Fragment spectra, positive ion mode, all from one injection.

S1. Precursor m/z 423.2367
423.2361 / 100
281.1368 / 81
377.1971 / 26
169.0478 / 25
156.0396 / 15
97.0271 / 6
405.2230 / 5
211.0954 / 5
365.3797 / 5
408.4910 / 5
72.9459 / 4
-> Losses from the precursor: C2H6O to 377.1971. Main product ions: 281.1368 C13H22NaO5+, 169.0478 C6H10NaO4+, 97.0271 C3H6NaO2+. Likely formula C21H36O7 ([M+Na]+, ion C21H36NaO7+). Estimated probability 0.78. Observed at 3.2 min.

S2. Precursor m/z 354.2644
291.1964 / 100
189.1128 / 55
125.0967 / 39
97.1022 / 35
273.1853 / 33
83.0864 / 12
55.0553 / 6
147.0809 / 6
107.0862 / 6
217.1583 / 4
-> Likely formula C20H32O4 ([M+NH4]+, ion C20H36NO4+). Estimated probability 0.75. Observed at 3.2 min.

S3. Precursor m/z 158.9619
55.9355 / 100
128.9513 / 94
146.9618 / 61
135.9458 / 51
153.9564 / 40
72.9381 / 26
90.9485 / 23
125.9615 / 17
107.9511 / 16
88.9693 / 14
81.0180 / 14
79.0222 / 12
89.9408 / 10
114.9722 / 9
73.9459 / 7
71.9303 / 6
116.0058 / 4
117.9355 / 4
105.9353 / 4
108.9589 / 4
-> Likely inorganic or metal-containing ion. Estimated probability 0.80. Observed at 3.2 min.

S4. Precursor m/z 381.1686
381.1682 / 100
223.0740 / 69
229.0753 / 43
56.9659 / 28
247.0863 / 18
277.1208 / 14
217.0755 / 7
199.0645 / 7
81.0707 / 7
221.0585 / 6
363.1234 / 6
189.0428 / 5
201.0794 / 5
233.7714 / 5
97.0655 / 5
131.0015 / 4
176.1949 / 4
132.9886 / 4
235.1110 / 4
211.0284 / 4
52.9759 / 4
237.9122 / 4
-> Fragments with one fitting formula: 97.0655 C6H9O+, 81.0707 C6H9+. No confident formula. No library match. Observed at 3.2 min.

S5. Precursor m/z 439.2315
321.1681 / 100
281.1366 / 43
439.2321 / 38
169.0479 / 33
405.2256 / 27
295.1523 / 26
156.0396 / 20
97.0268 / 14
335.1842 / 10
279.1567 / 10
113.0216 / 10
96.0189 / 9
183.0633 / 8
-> Ion formula probably C21H36NaO8+. This scan alone may not settle the call. Estimated probability 0.73. Observed at 3.2 min.

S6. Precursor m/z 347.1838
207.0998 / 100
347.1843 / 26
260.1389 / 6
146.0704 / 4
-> Ion formula probably C18H28NaO5+. This ion alone may not settle the call. Estimated probability 0.71. Observed at 3.2 min.

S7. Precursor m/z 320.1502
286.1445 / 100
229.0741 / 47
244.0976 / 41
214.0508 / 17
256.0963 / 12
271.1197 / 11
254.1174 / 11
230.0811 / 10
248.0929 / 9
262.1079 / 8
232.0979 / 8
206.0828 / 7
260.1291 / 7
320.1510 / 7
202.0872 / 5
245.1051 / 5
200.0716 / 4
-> Peaks explained: 256.0963 C15H14NO3+, 254.1174 C16H16NO2+, 244.0976 C14H14NO3+. Likely formula C17H21NO5 ([M+H]+, ion C17H22NO5+). Estimated probability 0.93. Observed at 3.3 min.
Candidates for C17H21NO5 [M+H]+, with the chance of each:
21% C=C(C)C(Cc1c(OC)c2cccc(OC)c2n(C)c1=O)OO
12% COc1c(C=CC(C)(C)OO)c(=O)n(C)c2c(OC)cccc12 (in silico)
67% other

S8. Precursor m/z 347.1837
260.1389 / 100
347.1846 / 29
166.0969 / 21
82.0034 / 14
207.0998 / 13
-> Ranked ion formulas (unconfirmed): C18H28NaO5+ (100% of fragment height). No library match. Observed at 3.3 min.

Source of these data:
Sample origin: Plumeria rubra
Acquired on: Q Exactive
Method: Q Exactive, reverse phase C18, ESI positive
Extract: ethyl acetate (100%)
Material: leaves
Study: sdiv ecometabolomics toydataset
Keywords: ecometabolomics
